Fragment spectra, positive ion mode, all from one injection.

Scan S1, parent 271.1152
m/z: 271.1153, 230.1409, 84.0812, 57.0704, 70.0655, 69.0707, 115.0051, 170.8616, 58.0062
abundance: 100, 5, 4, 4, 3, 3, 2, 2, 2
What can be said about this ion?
Likely inorganic or metal-containing ion. This scan alone may not settle the call. It comes off at 357 s.

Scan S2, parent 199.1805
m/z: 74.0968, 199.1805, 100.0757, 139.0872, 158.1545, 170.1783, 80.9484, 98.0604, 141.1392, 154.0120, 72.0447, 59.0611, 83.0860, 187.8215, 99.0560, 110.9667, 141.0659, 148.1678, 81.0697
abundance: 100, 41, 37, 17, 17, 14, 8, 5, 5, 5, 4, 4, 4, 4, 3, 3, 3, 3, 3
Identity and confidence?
Ion C11H23N2O+, likely [M+H]+ of C11H22N2O; structure open. It comes off at 358 s.
Peaks:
59.0611 = C2H7N2+ (C9H16O lost)
72.0447 = C3H6NO+ (C8H17N lost)
74.0968 = C4H12N+ (C7H11NO lost)
83.0860 = C6H11+ (C5H12N2O lost)
98.0604 = C5H8NO+ (C6H15N lost)
100.0757 = C5H10NO+ (C6H13N lost)
141.1392 = C8H17N2+ (C3H6O lost)
158.1545 = C9H20NO+ (C2H3N lost)
199.1805 = C11H23N2O+ (precursor)
Chance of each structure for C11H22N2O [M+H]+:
3-cyclohexyl-1,1-diethylurea, CCN(CC)C(=O)NC1CCCCC1, p=0.36
something else, p=0.64

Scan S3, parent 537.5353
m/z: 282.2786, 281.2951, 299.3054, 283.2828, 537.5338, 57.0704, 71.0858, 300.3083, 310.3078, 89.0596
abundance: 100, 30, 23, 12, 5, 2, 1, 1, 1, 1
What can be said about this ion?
[M+H]+ of C34H68N2O2; a weak lead is N-[2-(hexadecanoylamino)ethyl]hexadecanamide, CCCCCCCCCCCCCCCC(=O)NCCNC(=O)CCCCCCCCCCCCCCC or something close to it. Likely class: Fatty Acyls. It comes off at 359 s.
Peaks:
281.2951 = C18H37N2+
282.2786 = C18H36NO+
299.3054 = C18H39N2O+
537.5338 = C34H69N2O2+ (precursor)
Chance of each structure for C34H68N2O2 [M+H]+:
N-[2-(hexadecanoylamino)ethyl]hexadecanamide, CCCCCCCCCCCCCCCC(=O)NCCNC(=O)CCCCCCCCCCCCCCC, p=0.68
something else, p=0.32

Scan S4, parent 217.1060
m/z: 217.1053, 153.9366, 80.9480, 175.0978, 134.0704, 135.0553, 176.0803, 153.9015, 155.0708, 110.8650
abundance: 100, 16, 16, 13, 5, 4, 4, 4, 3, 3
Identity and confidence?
Likely inorganic or metal-containing ion. This scan alone may not settle the call. It comes off at 360 s.

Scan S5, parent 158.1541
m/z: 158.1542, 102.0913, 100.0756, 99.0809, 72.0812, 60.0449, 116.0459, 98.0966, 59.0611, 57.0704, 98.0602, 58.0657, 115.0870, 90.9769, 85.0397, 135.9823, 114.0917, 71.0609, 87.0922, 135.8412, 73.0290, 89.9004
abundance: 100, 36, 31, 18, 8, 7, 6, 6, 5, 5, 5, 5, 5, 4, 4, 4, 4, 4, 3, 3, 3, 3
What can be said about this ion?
Ion C9H20NO+, likely [M+H]+ of C9H19NO; structure open. It comes off at 361 s.
Peaks:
57.0704 = C4H9+ (C5H11NO lost)
58.0657 = C3H8N+ (C6H12O lost)
60.0449 = C2H6NO+ (C7H14 lost)
72.0812 = C4H10N+ (C5H10O lost)
98.0966 = C6H12N+ (C3H8O lost)
99.0809 = C6H11O+ (C3H9N lost)
100.0756 = C5H10NO+ (C4H10 lost)
102.0913 = C5H12NO+ (C4H8 lost)
114.0917 = C6H12NO+ (C3H8 lost)
158.1542 = C9H20NO+ (precursor)

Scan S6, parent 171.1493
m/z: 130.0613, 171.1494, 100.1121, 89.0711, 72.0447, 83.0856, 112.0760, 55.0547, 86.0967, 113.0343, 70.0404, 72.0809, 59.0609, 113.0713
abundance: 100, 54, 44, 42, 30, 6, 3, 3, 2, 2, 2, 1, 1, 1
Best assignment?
Ion C9H19N2O+, likely [M+H]+ of C9H18N2O; structure open. It comes off at 362 s.
Peaks:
72.0447 = C3H6NO+ (C6H13N lost)
83.0856 = C6H11+ (C3H8N2O lost)
89.0711 = C3H9N2O+ (C6H10 lost)
100.1121 = C6H14N+ (C3H5NO lost)
171.1494 = C9H19N2O+ (precursor)

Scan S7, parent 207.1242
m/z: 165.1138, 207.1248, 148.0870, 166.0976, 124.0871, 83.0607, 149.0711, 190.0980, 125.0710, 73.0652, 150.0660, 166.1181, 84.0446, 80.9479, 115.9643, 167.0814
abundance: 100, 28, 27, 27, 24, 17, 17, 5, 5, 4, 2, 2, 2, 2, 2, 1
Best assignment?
Ion C10H15N4O+, likely [M+H]+ of C10H14N4O; structure open. It comes off at 365 s.
Peaks:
83.0607 = C4H7N2+ (C6H8N2O lost)
124.0871 = C6H10N3+ (C4H5NO lost)
125.0710 = C6H9N2O+ (C4H6N2 lost)
148.0870 = C8H10N3+ (C2H5NO lost)
149.0711 = C8H9N2O+ (C2H6N2 lost)
165.1138 = C8H13N4+ (C2H2O lost)
166.0976 = C8H12N3O+ (C2H3N lost)
190.0980 = C10H12N3O+ (NH3 lost)
207.1248 = C10H15N4O+ (precursor)

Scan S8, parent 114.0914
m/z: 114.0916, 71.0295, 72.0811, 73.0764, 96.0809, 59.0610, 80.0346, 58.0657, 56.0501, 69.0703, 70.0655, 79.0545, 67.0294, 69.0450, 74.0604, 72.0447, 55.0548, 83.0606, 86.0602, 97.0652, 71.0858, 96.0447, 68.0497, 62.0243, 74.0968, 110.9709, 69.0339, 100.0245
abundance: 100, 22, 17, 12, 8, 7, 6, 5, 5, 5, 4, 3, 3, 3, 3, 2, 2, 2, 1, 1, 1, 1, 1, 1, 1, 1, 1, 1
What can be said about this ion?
Ion C6H12NO+, likely [M+H]+ of C6H11NO; structure open. It comes off at 365 s.
Peaks:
55.0548 = C4H7+ (C2H5NO lost)
56.0501 = C3H6N+ (C3H6O lost)
58.0657 = C3H8N+ (C3H4O lost)
69.0703 = C5H9+ (CH3NO lost)
70.0655 = C4H8N+ (C2H4O lost)
72.0447 = C3H6NO+ (C3H6 lost)
72.0811 = C4H10N+ (C2H2O lost)
74.0604 = C3H8NO+ (C3H4 lost)
79.0545 = C6H7+ (H2O + NH3 lost)
86.0602 = C4H8NO+ (C2H4 lost)
96.0809 = C6H10N+ (H2O lost)
97.0652 = C6H9O+ (NH3 lost)
114.0916 = C6H12NO+ (precursor)
Chance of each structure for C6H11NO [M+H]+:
Caprolactam, OC1=NCCCCC1, p=0.21
3-iminohexan-2-one, CCCC(=N)C(C)=O, p=0.07
4-iminohexan-2-one, CCC(=N)CC(C)=O, p=0.04
something else, p=0.68

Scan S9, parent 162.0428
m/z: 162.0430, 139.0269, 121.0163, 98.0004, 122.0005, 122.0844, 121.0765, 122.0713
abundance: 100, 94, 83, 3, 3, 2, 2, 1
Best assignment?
Reads as calcium adduct ion (CaC2H10N4O2+). It comes off at 366 s.

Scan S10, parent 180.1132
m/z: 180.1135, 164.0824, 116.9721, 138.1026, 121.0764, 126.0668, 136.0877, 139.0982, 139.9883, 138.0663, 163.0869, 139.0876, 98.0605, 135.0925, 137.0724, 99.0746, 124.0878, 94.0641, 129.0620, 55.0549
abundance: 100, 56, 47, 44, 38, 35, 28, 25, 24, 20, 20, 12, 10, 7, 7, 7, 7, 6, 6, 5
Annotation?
Ion formula probably C9H14N3O+. It comes off at 366 s.
Peaks:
55.0549 = C4H7+ (C5H7N3O lost)
98.0605 = C5H8NO+ (C4H6N2 lost)
121.0764 = C7H9N2+ (C2H5NO lost)
124.0878 = C6H10N3+ (C3H4O lost)
126.0668 = C5H8N3O+ (C4H6 lost)
135.0925 = C8H11N2+ (CH3NO lost)
136.0877 = C7H10N3+ (C2H4O lost)
138.0663 = C6H8N3O+ (C3H6 lost)
138.1026 = C7H12N3+ (C2H2O lost)
139.0876 = C7H11N2O+ (C2H3N lost)
163.0869 = C9H11N2O+ (NH3 lost)
164.0824 = C8H10N3O+ (CH4 lost)
180.1135 = C9H14N3O+ (precursor)

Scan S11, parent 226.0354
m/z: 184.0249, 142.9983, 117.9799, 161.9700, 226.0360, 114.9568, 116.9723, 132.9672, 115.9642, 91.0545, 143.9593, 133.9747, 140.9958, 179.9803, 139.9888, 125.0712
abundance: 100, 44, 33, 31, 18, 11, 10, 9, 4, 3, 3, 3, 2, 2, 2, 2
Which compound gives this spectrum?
Likely inorganic or metal-containing ion. This scan alone may not settle the call. It comes off at 368 s.

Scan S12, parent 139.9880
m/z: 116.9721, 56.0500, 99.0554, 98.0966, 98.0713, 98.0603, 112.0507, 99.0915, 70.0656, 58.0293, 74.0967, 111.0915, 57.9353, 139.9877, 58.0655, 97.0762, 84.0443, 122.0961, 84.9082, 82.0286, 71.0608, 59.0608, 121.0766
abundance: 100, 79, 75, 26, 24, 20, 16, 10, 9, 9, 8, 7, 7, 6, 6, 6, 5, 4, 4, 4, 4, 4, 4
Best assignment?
Likely inorganic or metal-containing ion. This scan alone may not settle the call. It comes off at 369 s.

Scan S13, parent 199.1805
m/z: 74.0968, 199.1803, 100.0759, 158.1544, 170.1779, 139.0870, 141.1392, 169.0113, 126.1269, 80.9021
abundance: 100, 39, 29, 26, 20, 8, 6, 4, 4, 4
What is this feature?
Ion C11H23N2O+, likely [M+H]+ of C11H22N2O; structure open. It comes off at 369 s.
Peaks:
74.0968 = C4H12N+ (C7H11NO lost)
100.0759 = C5H10NO+ (C6H13N lost)
126.1269 = C8H16N+ (C3H7NO lost)
141.1392 = C8H17N2+ (C3H6O lost)
158.1544 = C9H20NO+ (C2H3N lost)
199.1803 = C11H23N2O+ (precursor)
Chance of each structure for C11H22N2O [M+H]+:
3-cyclohexyl-1,1-diethylurea, CCN(CC)C(=O)NC1CCCCC1, p=0.36
something else, p=0.64

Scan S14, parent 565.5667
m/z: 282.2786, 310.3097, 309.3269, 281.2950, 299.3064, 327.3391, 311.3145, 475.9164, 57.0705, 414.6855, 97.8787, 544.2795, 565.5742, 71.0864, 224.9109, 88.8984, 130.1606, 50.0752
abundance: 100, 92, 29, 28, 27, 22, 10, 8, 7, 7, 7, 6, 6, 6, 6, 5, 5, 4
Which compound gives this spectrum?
[M+H]+ of C36H72N2O2; probably N-[2-(hexadecanoylamino)ethyl]octadecanamide, CCCCCCCCCCCCCCCCCC(=O)NCCNC(=O)CCCCCCCCCCCCCCC or a near isomer. It comes off at 370 s.
Peaks:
57.0705 = C4H9+
71.0864 = C5H11+
281.2950 = C18H37N2+
282.2786 = C18H36NO+
299.3064 = C18H39N2O+
309.3269 = C20H41N2+
310.3097 = C20H40NO+
327.3391 = C20H43N2O+
Chance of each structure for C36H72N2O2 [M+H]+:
N-[2-(hexadecanoylamino)ethyl]octadecanamide, CCCCCCCCCCCCCCCCCC(=O)NCCNC(=O)CCCCCCCCCCCCCCC, p=0.72
something else, p=0.28

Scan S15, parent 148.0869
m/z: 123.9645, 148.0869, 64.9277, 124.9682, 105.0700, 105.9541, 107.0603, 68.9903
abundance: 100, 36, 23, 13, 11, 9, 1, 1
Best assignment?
The ion is C8H10N3+. This scan alone may not settle the call. Some main peaks are unassigned, so the spectrum may be mixed. It comes off at 373 s.

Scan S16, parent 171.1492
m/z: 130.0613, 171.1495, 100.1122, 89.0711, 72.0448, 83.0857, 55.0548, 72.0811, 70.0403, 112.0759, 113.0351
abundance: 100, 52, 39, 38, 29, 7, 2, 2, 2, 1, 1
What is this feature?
Ion C9H19N2O+, likely [M+H]+ of C9H18N2O; structure open. It comes off at 373 s.
Peaks:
72.0448 = C3H6NO+ (C6H13N lost)
83.0857 = C6H11+ (C3H8N2O lost)
89.0711 = C3H9N2O+ (C6H10 lost)
100.1122 = C6H14N+ (C3H5NO lost)
171.1495 = C9H19N2O+ (precursor)

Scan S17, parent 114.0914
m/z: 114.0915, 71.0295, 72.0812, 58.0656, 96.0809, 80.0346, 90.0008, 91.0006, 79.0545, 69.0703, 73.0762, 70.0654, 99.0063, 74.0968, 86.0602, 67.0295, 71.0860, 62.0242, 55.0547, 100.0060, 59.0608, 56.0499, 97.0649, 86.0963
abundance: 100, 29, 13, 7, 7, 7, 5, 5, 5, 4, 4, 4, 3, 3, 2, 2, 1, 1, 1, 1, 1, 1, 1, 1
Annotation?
The ion is C6H12NO+. It comes off at 376 s.

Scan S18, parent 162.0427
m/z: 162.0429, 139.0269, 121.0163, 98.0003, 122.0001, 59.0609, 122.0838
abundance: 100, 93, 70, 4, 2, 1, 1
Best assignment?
Reads as calcium adduct ion (CaC2H10N4O2+). It comes off at 376 s.

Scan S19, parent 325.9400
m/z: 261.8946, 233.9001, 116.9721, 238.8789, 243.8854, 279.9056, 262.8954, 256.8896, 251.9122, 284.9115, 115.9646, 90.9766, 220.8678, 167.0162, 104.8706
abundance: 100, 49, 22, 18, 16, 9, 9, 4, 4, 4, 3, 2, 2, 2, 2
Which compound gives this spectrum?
Likely inorganic or metal-containing ion. It comes off at 377 s.

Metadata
Source given for the study: environmental samples
Acquired on: Q Exactive
Preparation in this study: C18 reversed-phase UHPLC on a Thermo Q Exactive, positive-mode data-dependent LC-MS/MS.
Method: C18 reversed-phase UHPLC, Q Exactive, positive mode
Project: EMP 500 Metabolomics
